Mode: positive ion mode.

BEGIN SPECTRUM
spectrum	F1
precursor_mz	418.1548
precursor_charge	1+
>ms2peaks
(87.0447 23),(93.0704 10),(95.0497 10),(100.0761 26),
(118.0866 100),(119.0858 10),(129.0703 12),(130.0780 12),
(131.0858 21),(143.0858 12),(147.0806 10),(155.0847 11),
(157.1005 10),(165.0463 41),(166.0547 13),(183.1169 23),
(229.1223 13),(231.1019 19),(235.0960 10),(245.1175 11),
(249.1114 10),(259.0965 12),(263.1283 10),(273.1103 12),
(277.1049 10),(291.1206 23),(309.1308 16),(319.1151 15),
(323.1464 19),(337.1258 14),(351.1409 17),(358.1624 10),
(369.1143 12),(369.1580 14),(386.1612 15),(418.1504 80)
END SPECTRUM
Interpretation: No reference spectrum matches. No confident formula. Small ions: 143.0858 C11H11+, 131.0858 C10H11+, 129.0703 C10H9+, 119.0858 C9H11+, 118.0866 C5H12NO2+, 100.0761 C5H10NO+, 95.0497 C6H7O+, 93.0704 C7H9+, 87.0447 C4H7O2+. Observed at 446 s.

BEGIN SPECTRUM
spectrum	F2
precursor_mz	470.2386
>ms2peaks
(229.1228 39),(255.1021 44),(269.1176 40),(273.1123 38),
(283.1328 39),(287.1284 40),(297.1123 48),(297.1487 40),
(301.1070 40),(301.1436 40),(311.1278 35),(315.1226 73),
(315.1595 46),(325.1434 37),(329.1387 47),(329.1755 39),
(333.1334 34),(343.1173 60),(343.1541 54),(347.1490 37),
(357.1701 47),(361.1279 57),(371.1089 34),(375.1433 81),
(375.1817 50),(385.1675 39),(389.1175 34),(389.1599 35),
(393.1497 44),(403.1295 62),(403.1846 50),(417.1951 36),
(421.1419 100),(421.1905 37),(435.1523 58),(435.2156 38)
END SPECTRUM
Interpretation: Ion formula C23H36NO9+; adduct and structure open. Much of the strong signal is not assigned to this ion. Observed at 449 s.

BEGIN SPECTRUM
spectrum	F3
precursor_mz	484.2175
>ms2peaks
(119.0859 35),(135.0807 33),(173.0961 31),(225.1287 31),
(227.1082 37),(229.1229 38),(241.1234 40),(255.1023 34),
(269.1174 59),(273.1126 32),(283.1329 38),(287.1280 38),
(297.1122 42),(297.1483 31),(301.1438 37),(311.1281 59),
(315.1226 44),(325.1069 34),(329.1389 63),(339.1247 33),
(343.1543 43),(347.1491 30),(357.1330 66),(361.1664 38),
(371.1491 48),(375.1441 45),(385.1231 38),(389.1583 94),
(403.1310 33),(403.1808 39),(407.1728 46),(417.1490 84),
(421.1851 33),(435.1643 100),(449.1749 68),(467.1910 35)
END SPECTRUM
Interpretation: Ion formula C23H34NO10+; adduct and structure open. A better scan would help confirm this. Observed at 451 s.

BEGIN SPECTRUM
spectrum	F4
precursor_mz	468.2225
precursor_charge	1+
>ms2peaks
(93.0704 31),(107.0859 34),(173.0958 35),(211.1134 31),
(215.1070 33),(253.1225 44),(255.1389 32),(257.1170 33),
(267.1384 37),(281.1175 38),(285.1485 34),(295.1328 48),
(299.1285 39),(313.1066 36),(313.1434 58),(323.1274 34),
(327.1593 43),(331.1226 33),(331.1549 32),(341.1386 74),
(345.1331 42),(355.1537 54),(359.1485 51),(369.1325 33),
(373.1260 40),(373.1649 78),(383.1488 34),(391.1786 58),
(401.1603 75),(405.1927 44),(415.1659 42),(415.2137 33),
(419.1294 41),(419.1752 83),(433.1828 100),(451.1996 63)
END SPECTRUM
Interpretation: Ion formula C23H34NO9+; adduct and structure open. Observed at 451 s.

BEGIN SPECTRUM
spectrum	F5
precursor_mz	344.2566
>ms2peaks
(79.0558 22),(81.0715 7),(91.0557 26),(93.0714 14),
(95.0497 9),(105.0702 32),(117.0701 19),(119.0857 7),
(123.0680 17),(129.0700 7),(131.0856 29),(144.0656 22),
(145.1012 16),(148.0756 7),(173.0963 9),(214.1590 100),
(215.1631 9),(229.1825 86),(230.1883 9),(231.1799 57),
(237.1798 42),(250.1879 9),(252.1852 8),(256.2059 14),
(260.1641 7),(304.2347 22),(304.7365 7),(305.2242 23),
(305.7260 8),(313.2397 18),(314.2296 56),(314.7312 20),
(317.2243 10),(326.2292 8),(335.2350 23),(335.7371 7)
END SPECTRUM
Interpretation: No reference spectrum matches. No confident formula. Small ions: 148.0756 C9H10NO+, 144.0656 C6H10NO3+, 131.0856 C10H11+, 129.0700 C10H9+, 119.0857 C9H11+, 117.0701 C9H9+, 105.0702 C8H9+, 95.0497 C6H7O+. Observed at 453 s.

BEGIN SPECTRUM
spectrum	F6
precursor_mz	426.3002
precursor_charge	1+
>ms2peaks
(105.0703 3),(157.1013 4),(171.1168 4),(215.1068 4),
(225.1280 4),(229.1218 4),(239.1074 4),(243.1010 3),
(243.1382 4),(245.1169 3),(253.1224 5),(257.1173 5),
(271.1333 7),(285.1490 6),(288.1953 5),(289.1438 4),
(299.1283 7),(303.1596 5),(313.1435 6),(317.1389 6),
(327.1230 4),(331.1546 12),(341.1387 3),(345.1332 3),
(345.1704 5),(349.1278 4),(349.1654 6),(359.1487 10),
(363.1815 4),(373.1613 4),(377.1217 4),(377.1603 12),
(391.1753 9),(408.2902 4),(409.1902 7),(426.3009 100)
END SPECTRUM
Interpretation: Tentative composition C27H40NO3+. A better scan would help confirm this. Observed at 453 s.

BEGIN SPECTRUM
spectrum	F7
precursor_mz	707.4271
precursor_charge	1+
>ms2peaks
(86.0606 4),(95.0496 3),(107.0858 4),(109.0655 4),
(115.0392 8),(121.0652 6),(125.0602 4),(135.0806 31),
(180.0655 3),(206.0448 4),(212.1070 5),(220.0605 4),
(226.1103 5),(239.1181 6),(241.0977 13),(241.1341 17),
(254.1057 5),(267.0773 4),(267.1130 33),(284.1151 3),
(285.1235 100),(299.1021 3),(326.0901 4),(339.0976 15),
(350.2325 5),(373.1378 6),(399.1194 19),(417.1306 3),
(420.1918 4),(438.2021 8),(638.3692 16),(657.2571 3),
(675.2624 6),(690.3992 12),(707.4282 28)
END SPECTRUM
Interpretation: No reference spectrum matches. Candidate ion formulas, none certain: C41H59N2O8+ (score 0.60, explains 84%). If C41H59N2O8+: assigned ions: 638.3692 C37H52NO8+, 399.1194 C20H19N2O7+, 350.2325 C20H32NO4+, 339.0976 C18H15N2O5+, 285.1235 C16H17N2O3+, 267.1130 C16H15N2O2+, 241.1341 C15H17N2O+, 241.0977 C14H13N2O2+, 239.1181 C15H15N2O+, 220.0605 C11H10NO4+, 212.1070 C14H14NO+, 206.0448 C10H8NO4+, 135.0806 C9H11O+, 125.0602 C7H9O2+, 121.0652 C8H9O+, 115.0392 C5H7O3+. Observed at 454 s.

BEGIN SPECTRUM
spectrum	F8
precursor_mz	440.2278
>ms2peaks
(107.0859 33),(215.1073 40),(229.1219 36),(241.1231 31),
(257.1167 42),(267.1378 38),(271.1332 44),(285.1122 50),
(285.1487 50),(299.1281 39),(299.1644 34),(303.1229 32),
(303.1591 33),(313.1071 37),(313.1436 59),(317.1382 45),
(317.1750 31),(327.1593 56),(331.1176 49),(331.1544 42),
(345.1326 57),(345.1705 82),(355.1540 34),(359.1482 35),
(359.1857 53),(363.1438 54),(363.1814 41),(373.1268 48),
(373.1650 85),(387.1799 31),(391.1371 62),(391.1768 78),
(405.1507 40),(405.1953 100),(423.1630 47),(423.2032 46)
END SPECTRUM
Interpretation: Likely formula C22H30O8 ([M+NH4]+, ion C22H34NO8+). Estimated probability 0.98. Observed at 455 s.
Fragment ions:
107.0859: C8H11+
215.1073: C14H15O2+
229.1219: C15H17O2+
241.1231: C16H17O2+
299.1644: C19H23O3+
303.1591: C18H23O4+
313.1436: C19H21O4+
317.1750: C19H25O4+
327.1593: C20H23O4+
331.1544: C19H23O5+
345.1705: C20H25O5+
355.1540: C21H23O5+
359.1857: C21H27O5+
363.1438: C19H23O7+
363.1814: C20H27O6+
373.1650: C21H25O6+
387.1799: C22H27O6+
391.1768: C21H27O7+
423.2032: C22H31O8+

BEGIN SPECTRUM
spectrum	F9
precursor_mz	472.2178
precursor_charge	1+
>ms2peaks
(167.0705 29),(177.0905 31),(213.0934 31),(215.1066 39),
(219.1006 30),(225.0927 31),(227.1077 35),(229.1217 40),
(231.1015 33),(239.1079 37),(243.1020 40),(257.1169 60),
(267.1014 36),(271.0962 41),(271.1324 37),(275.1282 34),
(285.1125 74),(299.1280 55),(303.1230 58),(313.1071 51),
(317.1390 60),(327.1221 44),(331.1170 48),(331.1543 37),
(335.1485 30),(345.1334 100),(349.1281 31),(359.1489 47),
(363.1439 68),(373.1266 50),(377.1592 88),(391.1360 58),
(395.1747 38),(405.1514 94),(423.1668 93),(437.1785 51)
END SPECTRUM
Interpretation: Likely formula C22H30O10 ([M+NH4]+, ion C22H34NO10+). Observed at 456 s.

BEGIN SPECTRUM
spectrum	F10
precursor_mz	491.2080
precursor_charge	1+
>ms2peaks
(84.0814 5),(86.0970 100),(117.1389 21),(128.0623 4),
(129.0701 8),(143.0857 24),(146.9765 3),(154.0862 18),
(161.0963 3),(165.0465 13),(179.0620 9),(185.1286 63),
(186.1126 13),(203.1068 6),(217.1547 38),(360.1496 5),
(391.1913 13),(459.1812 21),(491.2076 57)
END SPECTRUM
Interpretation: Tentative composition C23H37Cl2N2O5+. Estimated probability 0.75. Observed at 458 s.
Fragment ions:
84.0814: C5H10N+
86.0970: C5H12N+
117.1389: C6H17N2+
129.0701: C10H9+
143.0857: C11H11+
154.0862: C8H12NO2+
165.0465: C10H10Cl+
179.0620: C11H12Cl+
185.1286: C9H17N2O2+
186.1126: C9H16NO3+
203.1068: C13H15O2+
217.1547: C10H21N2O3+
360.1496: C18H28Cl2NO2+
391.1913: C19H33Cl2N2O2+
459.1812: C22H33Cl2N2O4+
491.2076: precursor

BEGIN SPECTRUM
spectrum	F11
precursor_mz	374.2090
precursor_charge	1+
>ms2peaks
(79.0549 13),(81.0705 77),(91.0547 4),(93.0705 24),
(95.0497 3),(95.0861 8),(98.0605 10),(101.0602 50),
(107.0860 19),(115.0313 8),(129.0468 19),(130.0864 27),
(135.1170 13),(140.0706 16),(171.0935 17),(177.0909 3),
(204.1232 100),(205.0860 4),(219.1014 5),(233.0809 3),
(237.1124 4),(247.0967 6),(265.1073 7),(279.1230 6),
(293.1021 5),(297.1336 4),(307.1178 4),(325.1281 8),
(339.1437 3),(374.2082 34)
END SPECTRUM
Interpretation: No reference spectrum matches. Candidate ion formulas, none certain: C18H33NO5P+ (score 0.09, explains 91%). Small ions: 140.0706 C7H10NO2+, 135.1170 C10H15+, 130.0864 C6H12NO2+, 107.0860 C8H11+, 101.0602 C5H9O2+, 98.0605 C5H8NO+, 95.0861 C7H11+, 93.0705 C7H9+, 81.0705 C6H9+, 79.0549 C6H7+. Observed at 459 s.

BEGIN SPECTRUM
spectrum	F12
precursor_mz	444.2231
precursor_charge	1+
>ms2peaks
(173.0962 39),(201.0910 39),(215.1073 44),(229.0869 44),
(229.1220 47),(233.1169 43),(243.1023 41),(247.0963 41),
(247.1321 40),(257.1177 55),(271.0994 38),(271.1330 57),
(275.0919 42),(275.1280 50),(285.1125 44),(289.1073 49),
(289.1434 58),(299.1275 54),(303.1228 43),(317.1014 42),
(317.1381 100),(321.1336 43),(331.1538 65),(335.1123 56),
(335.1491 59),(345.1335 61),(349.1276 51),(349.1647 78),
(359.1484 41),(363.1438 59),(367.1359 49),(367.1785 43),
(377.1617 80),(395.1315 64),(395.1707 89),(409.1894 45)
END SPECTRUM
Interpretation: Likely formula C21H30O9 ([M+NH4]+, ion C21H34NO9+). Observed at 459 s.

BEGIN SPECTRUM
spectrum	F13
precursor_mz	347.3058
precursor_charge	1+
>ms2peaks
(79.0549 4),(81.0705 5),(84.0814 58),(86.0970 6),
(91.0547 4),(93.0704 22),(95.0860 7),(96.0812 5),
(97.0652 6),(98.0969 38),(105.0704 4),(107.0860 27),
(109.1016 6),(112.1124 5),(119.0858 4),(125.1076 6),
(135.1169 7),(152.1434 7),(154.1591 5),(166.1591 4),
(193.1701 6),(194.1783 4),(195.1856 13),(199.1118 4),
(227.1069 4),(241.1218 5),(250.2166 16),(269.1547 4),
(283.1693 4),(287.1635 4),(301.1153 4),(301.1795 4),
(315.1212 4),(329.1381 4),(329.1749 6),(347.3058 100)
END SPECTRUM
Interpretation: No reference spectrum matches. Candidate ion formulas, none certain: C22H39N2O+ (score 0.73, explains 93%). Top candidate: [M+H]+ of C22H38N2O. If C22H39N2O+: fragment formulas: 250.2166 C16H28NO+, 195.1856 C12H23N2+, 193.1701 C12H21N2+, 166.1591 C11H20N+, 154.1591 C10H20N+, 152.1434 C10H18N+, 135.1169 C10H15+, 125.1076 C7H13N2+, 119.0858 C9H11+, 112.1124 C7H14N+, 109.1016 C8H13+, 107.0860 C8H11+, 105.0704 C8H9+, 98.0969 C6H12N+, 97.0652 C6H9O+, 96.0812 C6H10N+, 95.0860 C7H11+, 93.0704 C7H9+, 91.0547 C7H7+, 86.0970 C5H12N+, 84.0814 C5H10N+, 81.0705 C6H9+, 79.0549 C6H7+. Observed at 460 s.

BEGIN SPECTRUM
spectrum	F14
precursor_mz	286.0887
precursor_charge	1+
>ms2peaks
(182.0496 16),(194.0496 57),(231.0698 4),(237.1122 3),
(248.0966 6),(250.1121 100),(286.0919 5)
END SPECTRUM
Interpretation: Likely formula C11H16ClN5S ([M+H]+, ion C11H17ClN5S+). Estimated probability 0.74. Observed at 460 s.
Fragment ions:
182.0496: C6H8N5S+
194.0496: C7H8N5S+
250.1121: C11H16N5S+
286.0919: precursor

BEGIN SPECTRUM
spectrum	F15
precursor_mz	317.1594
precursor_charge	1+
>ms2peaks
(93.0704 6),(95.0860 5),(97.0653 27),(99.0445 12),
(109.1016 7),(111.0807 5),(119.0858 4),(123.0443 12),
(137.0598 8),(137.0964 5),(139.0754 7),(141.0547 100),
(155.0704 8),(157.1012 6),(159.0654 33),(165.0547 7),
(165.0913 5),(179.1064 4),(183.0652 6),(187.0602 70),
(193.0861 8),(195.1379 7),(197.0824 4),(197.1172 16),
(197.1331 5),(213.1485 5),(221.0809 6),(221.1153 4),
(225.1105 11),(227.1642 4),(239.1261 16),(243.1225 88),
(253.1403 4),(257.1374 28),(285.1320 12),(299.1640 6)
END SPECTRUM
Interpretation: Likely formula C15H24O7 ([M+H]+, ion C15H25O7+). Estimated probability 0.90. Observed at 461 s.
Fragment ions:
93.0704: C7H9+
95.0860: C7H11+
97.0653: C6H9O+
99.0445: C5H7O2+
109.1016: C8H13+
111.0807: C7H11O+
119.0858: C9H11+
123.0443: C7H7O2+
137.0598: C8H9O2+
137.0964: C9H13O+
139.0754: C8H11O2+
141.0547: C7H9O3+
155.0704: C8H11O3+
157.1012: C12H13+
159.0654: C7H11O4+
165.0547: C9H9O3+
165.0913: C10H13O2+
179.1064: C11H15O2+
183.0652: C9H11O4+
187.0602: C8H11O5+
195.1379: C12H19O2+
197.1172: C11H17O3+
213.1485: C12H21O3+
221.0809: C12H13O4+
227.1642: C13H23O3+
243.1225: C12H19O5+

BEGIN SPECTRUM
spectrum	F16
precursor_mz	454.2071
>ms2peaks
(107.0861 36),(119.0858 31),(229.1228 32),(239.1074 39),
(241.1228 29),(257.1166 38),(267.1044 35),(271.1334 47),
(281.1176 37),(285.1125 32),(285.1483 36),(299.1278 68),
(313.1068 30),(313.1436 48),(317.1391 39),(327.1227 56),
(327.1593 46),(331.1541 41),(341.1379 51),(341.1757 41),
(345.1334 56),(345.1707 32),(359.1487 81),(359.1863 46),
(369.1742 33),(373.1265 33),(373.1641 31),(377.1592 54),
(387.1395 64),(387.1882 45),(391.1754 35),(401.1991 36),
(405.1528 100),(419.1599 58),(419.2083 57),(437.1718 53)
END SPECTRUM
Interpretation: Likely formula C22H28O9 ([M+NH4]+, ion C22H32NO9+). Estimated probability 0.98. Observed at 461 s.
Fragment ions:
107.0861: C8H11+
119.0858: C9H11+
229.1228: C15H17O2+
239.1074: C16H15O2+
241.1228: C16H17O2+
271.1334: C17H19O3+
285.1483: C18H21O3+
313.1436: C19H21O4+
317.1391: C18H21O5+
327.1227: C19H19O5+
327.1593: C20H23O4+
331.1541: C19H23O5+
341.1757: C21H25O4+
345.1334: C19H21O6+
345.1707: C20H25O5+
359.1487: C20H23O6+
359.1863: C21H27O5+
377.1592: C20H25O7+
391.1754: C21H27O7+

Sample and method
Source given for the study: environmental samples
MS platform: Q Exactive
Preparation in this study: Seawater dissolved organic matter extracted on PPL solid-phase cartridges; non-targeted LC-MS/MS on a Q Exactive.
Extract: PPL solid-phase extraction
Material: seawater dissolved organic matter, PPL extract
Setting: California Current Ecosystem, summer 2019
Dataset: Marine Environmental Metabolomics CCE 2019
